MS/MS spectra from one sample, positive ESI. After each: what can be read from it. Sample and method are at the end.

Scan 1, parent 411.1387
strong (>30%): 250.1065 [C13H16NO4+ (loss of C5H7NO5)] 179.0332 [C9H7O4+] 278.1016 [C14H16NO5+ (loss of C4H7NO4)]
medium (5-30%): 266.0644 [C12H12NO6+ (loss of C6H11NO3)] 196.0609 251.1101 248.0559 294.0608 [C13H12NO7+ (loss of C5H11NO2)] 194.0446 [C9H8NO4+] 151.0384 [C8H7O3+] 208.0590 [C10H10NO4+] 276.1063 [C11H18NO7+ (loss of C7H5NO2)]
weak (<5%): 181.0481 [C9H9O4+] 195.0286 [C9H7O5+] 222.0770 295.0632 267.0687 275.1045
Likely formula C18H22N2O9 ([M+H]+, ion C18H23N2O9+). Confidence 0.87. Elutes at 135 s.

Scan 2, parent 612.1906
strong (>30%): 460.1229 [C22H22NO10+ (loss of C5H12O5)] 165.0544 [C9H9O3+] 341.0649 [C18H13O7+] 296.0758 [C13H14NO7+]
medium (5-30%): 250.0710 [C12H12NO5+] 461.1269 612.1902 [C27H34NO15+ precursor] 609.1909 219.0280 [C11H7O5+] 342.0686 313.0715 [C20H11NO3+•] 442.1116 487.1329 208.0602 [C10H10NO4+] 610.1938 195.0272 [C9H7O5+] 312.0888 179.0332 [C9H7O4+]
Best ion formula, uncertain: C27H34NO15+. Confidence 0.88. Elutes at 139 s.

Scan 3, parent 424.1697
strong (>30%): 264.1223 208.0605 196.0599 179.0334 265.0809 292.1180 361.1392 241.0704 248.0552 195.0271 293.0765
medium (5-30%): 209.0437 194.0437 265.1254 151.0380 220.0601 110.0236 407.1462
Low-mass fragments fit 151.0380 C8H7O3+, 110.0236 C5H4NO2+. Elutes at 146 s.

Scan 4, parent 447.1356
strong (>30%): 447.1370 [C19H24N2NaO9+ precursor]
medium (5-30%): 334.0533 [C13H13NNaO8+ (loss of C6H11NO)] 316.0412 [C13H11NNaO7+ (loss of C6H13NO2)]
weak (<5%): 298.0713 312.0845 [C17H14NO5+ (loss of C2H10NNaO4)] 335.0535 268.0771 341.0625 [C16H14NaO7+ (loss of C3H10N2O2)] 280.0704 273.0743 [C15H13O5+ (loss of C4H11N2NaO4)] 208.0597 [C10H10NO4+] 445.0783 313.0696 [C17H13O6+ (loss of C2H11N2NaO3)] 418.0785 154.0821 297.0601 [C13H13O8+ (loss of C6H11N2NaO)] 179.0340 [C9H7O4+] 153.0536 [C8H9O3+]
Likely formula C19H24N2O9 ([M+Na]+, ion C19H24N2NaO9+). Class: Carboxylic acids and derivatives. Another ion of the same compound would help confirm this. Confidence 0.85. Elutes at 152 s.

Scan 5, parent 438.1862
strong (>30%): 196.0600 [C9H10NO4+]
medium (5-30%): 279.0979 307.0921 [C14H15N2O6+ (loss of C6H13NO2)] 179.0328 [C9H7O4+] 234.0756 [C12H12NO4+] 375.1544 [C19H23N2O6+ (loss of CH5NO2)] 194.0446 [C9H8NO4+] 152.1058 [C9H14NO+] 308.1117 [C15H18NO6+ (loss of C5H10N2O2)] 197.0627
weak (<5%): 195.0284 [C9H7O5+] 280.0996 193.0615 317.0646 289.1184 324.0695 180.0385 244.0970
Best ion formula, uncertain: C20H28N3O8+. Confidence 0.67. Elutes at 153 s.

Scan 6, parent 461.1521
strong (>30%): 298.1068 [C17H16NO4+ (loss of C3H10NNaO5)] 461.1524 [C20H26N2NaO9+ precursor] 179.0330 [C9H7O4+]
medium (5-30%): 208.0595 [C10H10NO4+] 326.1020 [C18H16NO5+ (loss of C2H10NNaO4)] 151.0387 [C8H7O3+] 264.1211 299.1101 458.1451 296.0899 [C17H14NO4+ (loss of C3H12NNaO5)] 312.0850 [C17H14NO5+ (loss of C3H12NNaO4)] 292.1179 [C16H17N2NaO2+•] 348.0689 [C14H15NNaO8+ (loss of C6H11NO)] 120.0796 [C8H10N+] 105.0694 [C8H9+] 196.0604 [C9H10NO4+] 201.0154 [C9H6NaO4+] 194.0431 [C9H8NO4+]
Best ion formula, uncertain: C20H26N2NaO9+. Another ion of the same compound would help confirm this. Confidence 0.64. Elutes at 161 s.

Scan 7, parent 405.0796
strong (>30%): 373.0547 [C18H13O9+ (loss of CH4O)] 225.0392 [C10H9O6+ (loss of C9H8O4)] 317.0650 [C16H13O7+ (loss of C3H4O3)] 355.0440 [C18H11O8+ (loss of CH6O2)]
medium (5-30%): 327.0495 [C17H11O7+ (loss of C2H6O3)] 299.0556 345.0607 195.0280 [C9H7O5+] 193.0127 [C9H5O5+] 137.0231 [C7H5O3+] 243.0651 [C14H11O4+ (loss of C5H6O6)] 289.0697 [C15H13O6+ (loss of C4H4O4)] 318.0705 374.0575 211.0242 197.0591 [C13H9O2+] 271.0589 [C15H11O5+ (loss of C4H6O5)] 109.0279 [C6H5O2+]
Likely formula C19H16O10 ([M+H]+, ion C19H17O10+). Confidence 0.87. Elutes at 177 s.

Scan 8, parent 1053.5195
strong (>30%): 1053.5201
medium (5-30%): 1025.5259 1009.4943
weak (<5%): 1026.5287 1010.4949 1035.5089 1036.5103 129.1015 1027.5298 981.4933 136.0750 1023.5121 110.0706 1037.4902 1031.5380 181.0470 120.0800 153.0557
The ion is C48H74N10NaO15+. Another ion of the same compound would help confirm this. Elutes at 289 s.

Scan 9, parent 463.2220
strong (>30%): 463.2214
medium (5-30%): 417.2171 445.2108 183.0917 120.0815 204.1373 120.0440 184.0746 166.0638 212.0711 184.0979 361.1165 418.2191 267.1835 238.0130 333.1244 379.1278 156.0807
Mass differences fit H2O to 445.2108, CH2O2 to 417.2171. Tentative formulas, best first: C24H32FN2O6+ 0.88. If right, neutral C24H31FN2O6, [M+H]+. Under C24H32FN2O6+: fragment formulas: 445.2108 C24H30FN2O5+, 417.2171 C23H30FN2O4+, 379.1278 C18H20FN2O6+, 333.1244 C17H18FN2O4+, 212.0711 C10H11FNO3+, 204.1373 C13H18NO+, 184.0746 C12H10NO+, 166.0638 C12H8N+, 120.0815 C5H11FNO+, 120.0440 C7H6NO+. Elutes at 299 s.

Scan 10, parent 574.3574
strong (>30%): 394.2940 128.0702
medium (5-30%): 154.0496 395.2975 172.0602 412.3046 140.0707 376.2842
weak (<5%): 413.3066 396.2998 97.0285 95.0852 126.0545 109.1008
Mass differences fit C6H10O5 to 412.3046, C6H12O6 to 394.2940. Low-mass fragments fit 172.0602 C7H10NO4+, 154.0496 C7H8NO3+, 128.0702 C6H10NO2+. Elutes at 307 s.

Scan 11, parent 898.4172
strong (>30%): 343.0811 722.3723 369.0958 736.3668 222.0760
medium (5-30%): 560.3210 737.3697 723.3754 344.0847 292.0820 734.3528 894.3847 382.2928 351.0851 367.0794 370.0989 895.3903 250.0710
Mass differences fit C6H10O5 to 736.3668. Elutes at 355 s.

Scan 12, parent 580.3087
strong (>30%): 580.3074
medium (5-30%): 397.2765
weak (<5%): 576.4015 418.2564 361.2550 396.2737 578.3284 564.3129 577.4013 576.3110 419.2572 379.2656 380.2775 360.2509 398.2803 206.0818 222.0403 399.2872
Mass differences fit C6H10O5 to 418.2564. Elutes at 364 s.

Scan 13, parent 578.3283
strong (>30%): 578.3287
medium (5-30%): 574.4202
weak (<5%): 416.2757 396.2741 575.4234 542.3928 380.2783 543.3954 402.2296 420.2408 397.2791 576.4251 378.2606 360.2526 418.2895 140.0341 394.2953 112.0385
Mass differences fit C6H10O5 to 416.2757. Low-mass fragments fit 140.0341 C6H6NO3+, 112.0385 C5H6NO2+. Elutes at 378 s.

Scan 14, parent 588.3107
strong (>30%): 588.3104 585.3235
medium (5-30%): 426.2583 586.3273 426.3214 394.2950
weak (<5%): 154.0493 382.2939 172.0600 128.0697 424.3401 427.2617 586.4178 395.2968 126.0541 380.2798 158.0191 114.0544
Mass differences fit C6H10O5 to 426.2583. Low-mass fragments fit 172.0600 C7H10NO4+, 154.0493 C7H8NO3+, 128.0697 C6H10NO2+, 126.0541 C6H8NO2+, 114.0544 C5H8NO2+. Elutes at 379 s.

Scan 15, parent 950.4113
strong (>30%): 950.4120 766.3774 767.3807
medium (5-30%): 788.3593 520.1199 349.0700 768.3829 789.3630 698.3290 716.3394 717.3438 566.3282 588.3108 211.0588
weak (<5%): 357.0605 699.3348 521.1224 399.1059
Mass differences fit C6H10O5 to 788.3593. Elutes at 382 s.

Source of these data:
Source given for the study: culture-fungus
Mass spectrometer: maXis
Study design: A deep-sea marine fungus from Antarctic trench sediment was grown on rice medium and extracted with methanol. The extract was separated by vacuum liquid chromatography into fractions, which were analysed by LC-MS.
Material: fungal culture extract on rice medium
Medium: rice
Method: maXis QTOF LC-MS
Data set: Deep Sea Marine Fungus VLC Fractions
